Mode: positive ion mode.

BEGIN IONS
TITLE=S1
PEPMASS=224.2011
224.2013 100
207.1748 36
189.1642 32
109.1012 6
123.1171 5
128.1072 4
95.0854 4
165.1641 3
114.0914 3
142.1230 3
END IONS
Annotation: Tentatively the lipid FA 14:2 amide (C14H25NO, [M+H]+). Retention 1273 s.
Peaks: 95.0854 = C7H11+; 109.1012 = C8H13+; 114.0914 = C6H12NO+; 123.1171 = C9H15+; 128.1072 = C7H14NO+ (C7H12 lost); 142.1230 = C8H16NO+ (C6H10 lost); 165.1641 = C12H21+ (C2H5NO lost); 189.1642 = C14H21+ (H2O + NH3 lost); 207.1748 = C14H23O+ (NH3 lost); 224.2013 = precursor

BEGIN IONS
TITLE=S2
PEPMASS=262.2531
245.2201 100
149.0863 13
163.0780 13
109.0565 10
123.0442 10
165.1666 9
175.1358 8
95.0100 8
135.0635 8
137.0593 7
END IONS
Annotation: Tentative composition C18H32N+. This scan alone may not settle the call. Some main peaks are unassigned, so the spectrum may be mixed. Retention 1276 s.

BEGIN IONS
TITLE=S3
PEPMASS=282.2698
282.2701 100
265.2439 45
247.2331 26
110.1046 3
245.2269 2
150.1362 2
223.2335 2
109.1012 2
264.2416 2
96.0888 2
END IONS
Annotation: Mass differences fit NH3 to 265.2439, H2O + NH3 to 247.2331. Retention 1288 s.

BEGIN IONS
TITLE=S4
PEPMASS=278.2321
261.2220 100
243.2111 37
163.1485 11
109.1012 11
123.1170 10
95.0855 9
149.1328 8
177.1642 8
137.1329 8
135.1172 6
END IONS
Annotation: Not annotated. Retention 1294 s.

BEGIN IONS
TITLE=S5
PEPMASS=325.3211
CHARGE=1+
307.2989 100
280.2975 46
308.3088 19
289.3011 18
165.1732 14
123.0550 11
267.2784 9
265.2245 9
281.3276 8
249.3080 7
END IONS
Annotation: Ion formula C20H41N2O+; adduct and structure open. This scan alone may not settle the call. Some main peaks are unassigned, so the spectrum may be mixed. Retention 1303 s.

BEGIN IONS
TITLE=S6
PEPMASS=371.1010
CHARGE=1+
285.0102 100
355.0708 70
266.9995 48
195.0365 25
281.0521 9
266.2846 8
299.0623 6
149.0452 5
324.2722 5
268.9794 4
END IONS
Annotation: Likely siloxane background ion. Retention 1304 s.

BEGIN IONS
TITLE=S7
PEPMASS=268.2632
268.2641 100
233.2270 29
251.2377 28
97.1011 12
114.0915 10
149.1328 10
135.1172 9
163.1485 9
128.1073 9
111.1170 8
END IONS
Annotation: Tentatively the lipid FA 17:1 amide (C17H33NO, [M+H]+). Retention 1307 s.
Peaks: 97.1011 = C7H13+; 111.1170 = C8H15+; 114.0915 = C6H12NO+; 128.1073 = C7H14NO+; 135.1172 = C10H15+; 233.2270 = C17H29+ (H2O + NH3 lost); 251.2377 = C17H31O+ (NH3 lost); 268.2641 = precursor

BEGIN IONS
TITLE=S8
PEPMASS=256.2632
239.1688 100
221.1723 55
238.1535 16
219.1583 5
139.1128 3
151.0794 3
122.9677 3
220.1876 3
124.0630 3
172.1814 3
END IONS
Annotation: Tentative composition C16H34NO+. This scan alone may not settle the call. Some main peaks are unassigned, so the spectrum may be mixed. Retention 1309 s.

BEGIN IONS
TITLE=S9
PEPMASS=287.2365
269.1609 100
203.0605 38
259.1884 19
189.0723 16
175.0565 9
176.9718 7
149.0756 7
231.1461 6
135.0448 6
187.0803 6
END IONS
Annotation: Tentative composition C20H31O+. This scan alone may not settle the call. Some main peaks are unassigned, so the spectrum may be mixed. Retention 1314 s.

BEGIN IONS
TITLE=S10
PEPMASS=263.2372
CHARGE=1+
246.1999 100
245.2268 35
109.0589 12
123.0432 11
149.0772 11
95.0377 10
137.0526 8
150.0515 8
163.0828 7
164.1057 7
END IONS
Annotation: Ion formula C18H31O+; adduct and structure open. This scan alone may not settle the call. Retention 1318 s.

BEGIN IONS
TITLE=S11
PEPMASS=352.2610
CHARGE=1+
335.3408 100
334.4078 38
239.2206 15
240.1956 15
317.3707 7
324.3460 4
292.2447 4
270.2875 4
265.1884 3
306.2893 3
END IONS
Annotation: Ion formula C22H35NNaO+; adduct and structure open. Another ion of the same compound would help confirm this. Retention 1321 s.

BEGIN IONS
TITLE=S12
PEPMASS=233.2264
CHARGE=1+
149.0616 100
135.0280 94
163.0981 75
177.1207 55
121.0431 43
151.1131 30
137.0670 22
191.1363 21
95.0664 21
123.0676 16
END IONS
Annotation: Ion formula C17H29+; adduct and structure open. This scan alone may not settle the call. Some main peaks are unassigned, so the spectrum may be mixed. Retention 1327 s.

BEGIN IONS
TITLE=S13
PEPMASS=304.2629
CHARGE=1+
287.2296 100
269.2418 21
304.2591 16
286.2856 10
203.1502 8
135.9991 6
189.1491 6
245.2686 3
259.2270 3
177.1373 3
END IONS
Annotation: Ion formula C20H34NO+; adduct and structure open. This scan alone may not settle the call. Some main peaks are unassigned, so the spectrum may be mixed. Retention 1328 s.

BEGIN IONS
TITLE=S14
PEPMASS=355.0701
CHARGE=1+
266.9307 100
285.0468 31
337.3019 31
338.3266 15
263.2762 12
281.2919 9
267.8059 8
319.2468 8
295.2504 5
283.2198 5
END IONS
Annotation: Likely siloxane background ion. This scan alone may not settle the call. Retention 1331 s.

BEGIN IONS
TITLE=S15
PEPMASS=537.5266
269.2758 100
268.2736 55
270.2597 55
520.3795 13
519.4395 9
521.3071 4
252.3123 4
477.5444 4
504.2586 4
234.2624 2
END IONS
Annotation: Tentative composition C34H67N2O2+. The selected precursor is its M+2 isotope peak. Retention 1334 s.

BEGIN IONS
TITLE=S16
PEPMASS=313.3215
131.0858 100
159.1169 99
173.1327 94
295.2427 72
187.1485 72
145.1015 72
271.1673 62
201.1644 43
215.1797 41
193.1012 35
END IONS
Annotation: Ion formula C19H41N2O+; adduct and structure open. This scan alone may not settle the call. Retention 1334 s.

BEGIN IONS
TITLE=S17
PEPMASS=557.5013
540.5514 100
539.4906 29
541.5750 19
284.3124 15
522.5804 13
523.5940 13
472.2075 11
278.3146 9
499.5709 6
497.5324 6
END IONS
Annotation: Tentative composition C34H66N2NaO2+. Another ion of the same compound would help confirm this. Some main peaks are unassigned, so the spectrum may be mixed. Retention 1337 s.

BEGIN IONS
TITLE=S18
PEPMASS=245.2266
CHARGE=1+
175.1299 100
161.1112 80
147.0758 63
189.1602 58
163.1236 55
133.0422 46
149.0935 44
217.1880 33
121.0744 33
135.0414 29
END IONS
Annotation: Ion formula C18H29+; adduct and structure open. Another ion of the same compound would help confirm this. Some main peaks are unassigned, so the spectrum may be mixed. Retention 1339 s.

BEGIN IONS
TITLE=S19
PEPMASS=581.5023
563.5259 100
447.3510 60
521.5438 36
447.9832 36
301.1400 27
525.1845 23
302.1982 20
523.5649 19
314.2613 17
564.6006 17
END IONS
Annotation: Tentative composition C36H66N2NaO2+. Another ion of the same compound would help confirm this. Retention 1341 s.

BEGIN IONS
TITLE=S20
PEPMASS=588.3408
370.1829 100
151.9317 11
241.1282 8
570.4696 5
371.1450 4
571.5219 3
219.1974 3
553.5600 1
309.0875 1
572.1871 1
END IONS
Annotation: Tentative composition C33H47N3NaO5+. This scan alone may not settle the call. Retention 1356 s.

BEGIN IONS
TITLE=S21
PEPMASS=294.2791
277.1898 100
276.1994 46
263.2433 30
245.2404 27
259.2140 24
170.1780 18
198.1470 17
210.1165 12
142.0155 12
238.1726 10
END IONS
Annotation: Ion formula C19H36NO+; adduct and structure open. This scan alone may not settle the call. Some main peaks are unassigned, so the spectrum may be mixed. Retention 1357 s.

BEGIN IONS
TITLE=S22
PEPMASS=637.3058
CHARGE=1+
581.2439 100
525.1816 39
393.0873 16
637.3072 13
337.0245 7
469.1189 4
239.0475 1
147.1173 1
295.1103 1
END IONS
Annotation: Tentative composition C33H51O8P2+. Another ion of the same compound would help confirm this. Retention 1358 s.
Peaks: 337.0245 = C11H15O8P2+; 393.0873 = C15H23O8P2+; 469.1189 = C21H27O8P2+; 525.1816 = C25H35O8P2+; 581.2439 = C29H43O8P2+ (C4H8 lost); 637.3072 = precursor

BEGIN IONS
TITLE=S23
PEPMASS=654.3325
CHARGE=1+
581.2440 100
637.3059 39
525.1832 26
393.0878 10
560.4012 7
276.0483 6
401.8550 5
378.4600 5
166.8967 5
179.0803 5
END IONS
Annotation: Tentative composition C33H54NO8P2+. Retention 1359 s.
Candidates for C33H50O8P2 [M+NH4]+, with the chance of each: CC(C)(C)c1ccc(OP2(=O)OCC3(CO2)COP(=O)(Oc2ccc(C(C)(C)C)cc2C(C)(C)C)OC3)c(C(C)(C)C)c1 (0.33); not listed (0.67)
Peaks: 393.0878 = C15H23O8P2+; 525.1832 = C25H35O8P2+; 581.2440 = C29H43O8P2+ (C4H11N lost); 637.3059 = C33H51O8P2+ (NH3 lost)

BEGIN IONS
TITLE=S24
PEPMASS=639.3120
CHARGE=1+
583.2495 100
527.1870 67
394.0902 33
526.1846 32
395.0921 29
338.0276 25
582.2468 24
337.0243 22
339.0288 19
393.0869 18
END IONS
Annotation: Mass differences fit C4H8 to 583.2495. Retention 1362 s.

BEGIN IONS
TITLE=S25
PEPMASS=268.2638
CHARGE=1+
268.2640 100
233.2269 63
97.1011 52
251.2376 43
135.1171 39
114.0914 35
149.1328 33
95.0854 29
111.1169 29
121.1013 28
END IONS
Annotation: Likely the lipid FA 17:1 amide (C17H33NO, [M+H]+). Retention 1366 s.
Peaks: 95.0854 = C7H11+; 97.1011 = C7H13+; 111.1169 = C8H15+; 114.0914 = C6H12NO+; 121.1013 = C9H13+; 135.1171 = C10H15+; 233.2269 = C17H29+ (H2O + NH3 lost); 251.2376 = C17H31O+ (NH3 lost); 268.2640 = precursor

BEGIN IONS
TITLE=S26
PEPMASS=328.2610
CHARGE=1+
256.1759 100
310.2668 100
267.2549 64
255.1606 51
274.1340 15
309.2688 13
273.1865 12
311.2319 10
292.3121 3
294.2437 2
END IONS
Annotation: Ion formula C20H35NNaO+; adduct and structure open. Another ion of the same compound would help confirm this. Retention 1378 s.

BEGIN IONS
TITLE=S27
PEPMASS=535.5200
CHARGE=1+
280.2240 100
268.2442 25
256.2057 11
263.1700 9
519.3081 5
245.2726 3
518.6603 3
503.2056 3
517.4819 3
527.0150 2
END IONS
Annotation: Tentative composition C34H67N2O2+. Another ion of the same compound would help confirm this. Some main peaks are unassigned, so the spectrum may be mixed. Retention 1389 s.

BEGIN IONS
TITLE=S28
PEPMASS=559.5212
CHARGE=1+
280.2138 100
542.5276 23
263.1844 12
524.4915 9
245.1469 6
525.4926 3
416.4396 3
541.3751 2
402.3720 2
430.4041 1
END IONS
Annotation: Tentative composition C36H67N2O2+. This scan alone may not settle the call. Retention 1390 s.
Peaks: 280.2138 = C16H28N2O2+•

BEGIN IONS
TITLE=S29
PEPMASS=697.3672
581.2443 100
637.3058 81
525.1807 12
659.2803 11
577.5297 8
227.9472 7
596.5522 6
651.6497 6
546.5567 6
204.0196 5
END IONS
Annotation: Tentative formulas, best first: C32H57O16+ 0.08. Retention 1391 s.

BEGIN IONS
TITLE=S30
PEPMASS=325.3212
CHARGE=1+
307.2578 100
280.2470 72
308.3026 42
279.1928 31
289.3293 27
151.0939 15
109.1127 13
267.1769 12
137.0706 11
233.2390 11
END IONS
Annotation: Tentative composition C20H41N2O+. This scan alone may not settle the call. Some main peaks are unassigned, so the spectrum may be mixed. Retention 1396 s.

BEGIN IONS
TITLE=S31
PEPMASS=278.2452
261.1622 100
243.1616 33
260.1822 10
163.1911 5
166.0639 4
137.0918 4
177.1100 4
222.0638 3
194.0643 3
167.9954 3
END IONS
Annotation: Tentative composition C16H33NNaO+. Another ion of the same compound would help confirm this. Some main peaks are unassigned, so the spectrum may be mixed. Retention 1397 s.

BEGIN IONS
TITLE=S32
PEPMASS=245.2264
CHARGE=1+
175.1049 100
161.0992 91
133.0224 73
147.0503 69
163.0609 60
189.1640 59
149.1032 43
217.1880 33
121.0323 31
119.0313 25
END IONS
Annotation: Ion formula C18H29+; adduct and structure open. This scan alone may not settle the call. Some main peaks are unassigned, so the spectrum may be mixed. Retention 1405 s.

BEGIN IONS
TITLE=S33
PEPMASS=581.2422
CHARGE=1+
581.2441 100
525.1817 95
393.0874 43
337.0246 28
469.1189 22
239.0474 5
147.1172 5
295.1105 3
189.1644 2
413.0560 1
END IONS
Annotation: Mass differences fit C4H8 to 525.1817. Fragments with one fitting formula: 147.1172 C11H15+. Tentative formulas, best first: C23H42NaO15+ 0.38; C29H43O8P2+ 0.11. Retention 1405 s.

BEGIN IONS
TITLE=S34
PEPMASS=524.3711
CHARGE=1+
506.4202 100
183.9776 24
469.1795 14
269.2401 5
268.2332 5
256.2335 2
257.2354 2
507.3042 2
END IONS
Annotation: Ion formula C26H55NO7P+; adduct and structure open. Some main peaks are unassigned, so the spectrum may be mixed. Retention 1408 s.

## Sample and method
Organism or sample type: Homo sapiens
Instrument: LTQ Orbitrap Velos
Run details: method: lipidomics, positive mode; time: 24 hours; treatment: MERS-CoV delta16 mutant infection; material: Calu-3 2B4 cells
Title: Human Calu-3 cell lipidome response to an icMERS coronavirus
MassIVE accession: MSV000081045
